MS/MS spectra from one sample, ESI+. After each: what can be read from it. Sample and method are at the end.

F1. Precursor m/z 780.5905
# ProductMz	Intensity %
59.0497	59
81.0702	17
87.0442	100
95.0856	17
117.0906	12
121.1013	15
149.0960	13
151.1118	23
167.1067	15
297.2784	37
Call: Low-mass fragments fit 95.0856 C7H11+, 87.0442 C4H7O2+, 81.0702 C6H9+, 59.0497 C3H7O+. No confident formula. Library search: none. It comes off at 422 s.

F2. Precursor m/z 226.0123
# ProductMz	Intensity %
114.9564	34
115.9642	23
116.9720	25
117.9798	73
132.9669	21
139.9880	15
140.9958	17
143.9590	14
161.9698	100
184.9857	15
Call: Reads as inorganic or metal-containing ion. It comes off at 422 s.

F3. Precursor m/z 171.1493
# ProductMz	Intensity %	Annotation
72.0447	51	C3H6NO+ loss of C6H13N
83.0856	14	C6H11+ loss of C3H8N2O
89.0711	81	C3H9N2O+ loss of C6H10
171.1493	100	C9H19N2O+ (precursor)
Call: Likely formula C9H18N2O ([M+H]+, ion C9H19N2O+). It comes off at 423 s.
Chance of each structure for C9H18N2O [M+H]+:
3-Cyclohexyl-1,1-dimethylurea, CN(C)C(=O)NC1CCCCC1: 0.28
none of these: 0.72

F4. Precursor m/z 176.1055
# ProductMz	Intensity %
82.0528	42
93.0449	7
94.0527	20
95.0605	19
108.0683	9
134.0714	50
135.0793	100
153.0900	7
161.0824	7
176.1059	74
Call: Best ion formula, uncertain: C9H15NNaO+. Another ion of the same compound would help confirm this. It comes off at 423 s.

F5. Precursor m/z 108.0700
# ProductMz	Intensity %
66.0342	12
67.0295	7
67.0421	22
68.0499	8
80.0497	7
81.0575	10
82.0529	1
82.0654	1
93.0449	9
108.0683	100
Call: Low-mass fragments fit 93.0449 C5H5N2+, 80.0497 C5H6N+, 68.0499 C4H6N+, 67.0295 C3H3N2+, 66.0342 C4H4N+. No confident formula. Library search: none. It comes off at 424 s.

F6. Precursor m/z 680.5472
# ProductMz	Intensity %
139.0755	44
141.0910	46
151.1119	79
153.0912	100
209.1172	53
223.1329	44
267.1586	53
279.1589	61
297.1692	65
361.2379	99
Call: Candidate ion formulas, none certain: C40H74NO7+, score 0.81. Top candidate: [M+H]+ of C40H73NO7. Assuming C40H74NO7+: main product ions: 361.2379 C22H33O4+, 297.1692 C16H25O5+, 279.1589 C16H23O4+, 267.1586 C15H23O4+, 223.1329 C13H19O3+, 209.1172 C12H17O3+, 153.0912 C9H13O2+, 151.1119 C10H15O+, 141.0910 C8H13O2+, 139.0755 C8H11O2+. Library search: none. It comes off at 424 s.

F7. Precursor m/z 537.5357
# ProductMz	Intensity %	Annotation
281.2949	32	C18H37N2+
282.2787	100	C18H36NO+
283.2822	6
299.3053	25	C18H39N2O+
537.5333	6	C34H69N2O2+ (precursor)
Call: [M+H]+ of C34H68N2O2; a weak lead is N-[2-(hexadecanoylamino)ethyl]hexadecanamide, CCCCCCCCCCCCCCCC(=O)NCCNC(=O)CCCCCCCCCCCCCCC or something close to it. It comes off at 426 s.
Chance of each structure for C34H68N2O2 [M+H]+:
N-[2-(hexadecanoylamino)ethyl]hexadecanamide, CCCCCCCCCCCCCCCC(=O)NCCNC(=O)CCCCCCCCCCCCCCC: 0.68
none of these: 0.32

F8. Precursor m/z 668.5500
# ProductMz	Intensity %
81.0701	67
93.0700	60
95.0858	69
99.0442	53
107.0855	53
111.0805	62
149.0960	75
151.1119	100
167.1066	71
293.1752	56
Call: Low-mass fragments fit 107.0855 C8H11+, 95.0858 C7H11+, 93.0700 C7H9+, 81.0701 C6H9+. No confident formula. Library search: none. It comes off at 427 s.

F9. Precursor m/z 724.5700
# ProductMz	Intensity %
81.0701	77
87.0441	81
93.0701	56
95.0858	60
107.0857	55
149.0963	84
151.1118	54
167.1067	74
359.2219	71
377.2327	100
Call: Candidate ion formulas, none certain: C42H78NO8+, score 0.53. Top candidate: [M+H]+ of C42H77NO8. Assuming C42H78NO8+: main product ions: 377.2327 C22H33O5+, 359.2219 C22H31O4+, 167.1067 C10H15O2+, 151.1118 C10H15O+, 107.0857 C8H11+, 95.0858 C7H11+, 93.0701 C7H9+, 87.0441 C4H7O2+, 81.0701 C6H9+. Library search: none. It comes off at 429 s.

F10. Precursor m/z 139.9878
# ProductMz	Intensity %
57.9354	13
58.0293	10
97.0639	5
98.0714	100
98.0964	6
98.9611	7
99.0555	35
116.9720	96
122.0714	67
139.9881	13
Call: Reads as inorganic or metal-containing ion. This scan alone may not settle the call. It comes off at 429 s.

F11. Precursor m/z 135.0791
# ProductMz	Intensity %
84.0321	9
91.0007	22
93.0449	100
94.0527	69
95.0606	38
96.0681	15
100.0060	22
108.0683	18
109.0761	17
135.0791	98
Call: Precursor loses HCN to 108.0683. Low-mass fragments fit 95.0606 C5H7N2+, 93.0449 C5H5N2+. No confident formula. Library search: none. It comes off at 430 s.

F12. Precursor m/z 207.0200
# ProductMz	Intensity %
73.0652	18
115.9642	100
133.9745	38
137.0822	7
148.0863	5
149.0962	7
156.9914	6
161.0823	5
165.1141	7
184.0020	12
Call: No confident formula. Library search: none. It comes off at 431 s.

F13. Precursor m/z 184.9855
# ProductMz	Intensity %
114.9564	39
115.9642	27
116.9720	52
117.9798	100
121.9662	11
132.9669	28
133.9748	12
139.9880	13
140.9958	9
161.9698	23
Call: Reads as inorganic or metal-containing ion. It comes off at 431 s.

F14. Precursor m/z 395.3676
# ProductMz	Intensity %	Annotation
57.0705	28	C4H9+
71.0859	27	C5H11+
81.0702	54	C6H9+
85.1014	24	C6H13+
95.0856	35	C7H11+
133.1012	32
145.1013	55	C11H13+
147.1171	39	C11H15+
159.1170	50	C12H15+
395.3682	100	C29H47+ (precursor)
Call: Likely formula C29H50O2 ([M+H-2H2O]+, ion C29H47+). It comes off at 432 s.

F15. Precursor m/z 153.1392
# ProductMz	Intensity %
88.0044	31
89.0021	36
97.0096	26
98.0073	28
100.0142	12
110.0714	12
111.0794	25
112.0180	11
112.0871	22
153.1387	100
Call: Best ion formula, uncertain: C9H17N2+. The call may need more than this one scan. Some main peaks are unassigned, so the spectrum may be mixed. It comes off at 433 s.

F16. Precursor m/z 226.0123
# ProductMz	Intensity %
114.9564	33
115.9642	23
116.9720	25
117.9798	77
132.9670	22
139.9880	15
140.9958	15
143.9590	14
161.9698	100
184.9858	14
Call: Reads as inorganic or metal-containing ion. It comes off at 433 s.

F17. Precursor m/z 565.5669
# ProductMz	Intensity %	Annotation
281.2949	30	C18H37N2+
282.2788	100	C18H36NO+
283.2823	4
299.3051	22	C18H39N2O+
309.3261	32	C20H41N2+
310.3098	95	C20H40NO+
311.3130	5
327.3370	19	C20H43N2O+
565.5659	11	C36H73N2O2+ (precursor)
Call: [M+H]+ of C36H72N2O2; probably N-[2-(hexadecanoylamino)ethyl]octadecanamide, CCCCCCCCCCCCCCCCCC(=O)NCCNC(=O)CCCCCCCCCCCCCCC or a near isomer. Likely class: Fatty Acyls. It comes off at 435 s.
Chance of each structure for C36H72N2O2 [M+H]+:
N-[2-(hexadecanoylamino)ethyl]octadecanamide, CCCCCCCCCCCCCCCCCC(=O)NCCNC(=O)CCCCCCCCCCCCCCC: 0.73
none of these: 0.27

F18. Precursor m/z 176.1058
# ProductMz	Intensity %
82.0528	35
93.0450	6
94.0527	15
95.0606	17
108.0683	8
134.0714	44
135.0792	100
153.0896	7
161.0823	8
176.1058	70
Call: No confident formula. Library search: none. It comes off at 436 s.

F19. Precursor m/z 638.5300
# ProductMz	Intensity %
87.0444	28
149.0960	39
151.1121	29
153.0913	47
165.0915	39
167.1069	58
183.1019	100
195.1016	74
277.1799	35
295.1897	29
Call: Low-mass fragments fit 151.1121 C10H15O+, 87.0444 C4H7O2+. No confident formula. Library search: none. It comes off at 437 s.

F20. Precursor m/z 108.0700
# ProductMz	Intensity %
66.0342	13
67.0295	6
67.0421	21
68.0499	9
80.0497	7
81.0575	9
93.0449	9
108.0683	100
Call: Low-mass fragments fit 93.0449 C5H5N2+, 80.0497 C5H6N+, 68.0499 C4H6N+, 67.0295 C3H3N2+, 66.0342 C4H4N+. No confident formula. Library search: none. It comes off at 437 s.

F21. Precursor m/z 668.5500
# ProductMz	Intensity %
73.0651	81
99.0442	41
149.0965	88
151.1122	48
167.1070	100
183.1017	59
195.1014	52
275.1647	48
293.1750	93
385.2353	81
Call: Low-mass fragments fit 151.1122 C10H15O+, 99.0442 C5H7O2+, 73.0651 C4H9O+. No confident formula. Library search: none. It comes off at 438 s.

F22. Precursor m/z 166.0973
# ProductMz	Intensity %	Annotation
83.0607	14	C4H7N2+ loss of C4H5NO
107.0604	5	C6H7N2+ loss of C2H5NO
122.0714	43	C6H8N3+ loss of C2H4O
123.0748	4
124.0871	100	C6H10N3+ loss of C2H2O
125.0714	7	C6H9N2O+ loss of C2H3N
125.0823	43
148.0873	6	C8H10N3+ loss of H2O
166.0977	34	C8H12N3O+ (precursor)
Call: Likely formula C8H11N3O ([M+H]+, ion C8H12N3O+). It comes off at 438 s.
Chance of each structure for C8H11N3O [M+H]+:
N-[(2-methylpyrimidin-4-yl)methyl]acetamide, CC(=O)NCc1ccnc(C)n1: 0.05
CC(=O)Cc1cnc(C)nc1N (in silico): 0.05
Cc1ncc(CCC=O)c(N)n1 (in silico): 0.03
none of these: 0.87

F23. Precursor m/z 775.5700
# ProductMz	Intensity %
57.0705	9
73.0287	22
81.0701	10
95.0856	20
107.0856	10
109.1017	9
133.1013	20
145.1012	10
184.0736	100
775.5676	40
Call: Low-mass fragments fit 145.1012 C11H13+, 109.1017 C8H13+, 107.0856 C8H11+, 95.0856 C7H11+, 81.0701 C6H9+, 73.0287 C3H5O2+, 57.0705 C4H9+. No confident formula. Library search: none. It comes off at 439 s.

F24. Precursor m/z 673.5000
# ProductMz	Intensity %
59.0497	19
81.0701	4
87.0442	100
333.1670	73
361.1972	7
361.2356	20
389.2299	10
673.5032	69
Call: Low-mass fragments fit 87.0442 C4H7O2+, 59.0497 C3H7O+. Candidate ion formulas, none certain: C39H70NaO7+, score 0.18. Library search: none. It comes off at 442 s.

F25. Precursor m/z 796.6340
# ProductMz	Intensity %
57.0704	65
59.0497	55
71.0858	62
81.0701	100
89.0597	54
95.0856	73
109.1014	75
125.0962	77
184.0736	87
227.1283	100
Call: Low-mass fragments fit 109.1014 C8H13+, 95.0856 C7H11+, 89.0597 C4H9O2+, 81.0701 C6H9+, 71.0858 C5H11+, 59.0497 C3H7O+, 57.0704 C4H9+. No confident formula. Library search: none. It comes off at 442 s.

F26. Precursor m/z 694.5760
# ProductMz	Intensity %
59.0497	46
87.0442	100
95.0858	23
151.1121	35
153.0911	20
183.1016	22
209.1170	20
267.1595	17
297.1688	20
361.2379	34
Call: Candidate ion formulas, none certain: C45H76NO4+, score 0.64. Top candidate: [M+NH4]+ of C45H72O4. Assuming C45H76NO4+: assigned ions: 361.2379 C22H33O4+, 267.1595 C15H23O4+, 209.1170 C12H17O3+, 183.1016 C10H15O3+, 153.0911 C9H13O2+, 151.1121 C10H15O+, 95.0858 C7H11+, 87.0442 C4H7O2+, 59.0497 C3H7O+. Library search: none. It comes off at 442 s.

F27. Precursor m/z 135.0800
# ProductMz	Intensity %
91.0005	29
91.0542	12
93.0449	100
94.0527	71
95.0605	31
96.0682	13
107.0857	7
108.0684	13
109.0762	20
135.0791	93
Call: Best ion formula, uncertain: C9H11O+. Possibly formed in the source. Some main peaks are unassigned, so the spectrum may be mixed. It comes off at 443 s.

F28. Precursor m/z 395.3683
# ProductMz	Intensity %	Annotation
57.0704	31	C4H9+
71.0859	33	C5H11+
81.0701	70	C6H9+
95.0855	48	C7H11+
109.1010	36	C8H13+
133.1012	60
145.1012	68	C11H13+
147.1171	41	C11H15+
159.1171	68	C12H15+
395.3681	100	C29H47+ (precursor)
Call: Likely formula C29H50O2 ([M+H-2H2O]+, ion C29H47+). Likely class: Steroids and steroid derivatives. It comes off at 444 s.

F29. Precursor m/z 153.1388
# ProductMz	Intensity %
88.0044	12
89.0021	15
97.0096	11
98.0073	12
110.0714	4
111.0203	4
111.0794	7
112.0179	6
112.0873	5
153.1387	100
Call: Ion formula C9H17N2+; adduct and structure open. This scan alone may not settle the call. It comes off at 446 s.

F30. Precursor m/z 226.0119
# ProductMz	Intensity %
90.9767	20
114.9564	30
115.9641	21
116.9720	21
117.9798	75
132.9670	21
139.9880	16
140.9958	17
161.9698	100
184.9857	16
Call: Reads as inorganic or metal-containing ion. It comes off at 446 s.

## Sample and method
Species: Homo sapiens
MS platform: Q Exactive
Preparation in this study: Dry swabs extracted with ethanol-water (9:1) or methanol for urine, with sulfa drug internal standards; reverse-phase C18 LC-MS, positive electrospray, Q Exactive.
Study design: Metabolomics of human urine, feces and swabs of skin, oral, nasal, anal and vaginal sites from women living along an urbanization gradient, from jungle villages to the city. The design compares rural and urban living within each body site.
Material: oral cavity
Clinical group: healthy
Method: C18 positive ESI, Q Exactive
Extract: ethanol-water (9:1)
Project: Amerindians UrbanizationGradient
Repository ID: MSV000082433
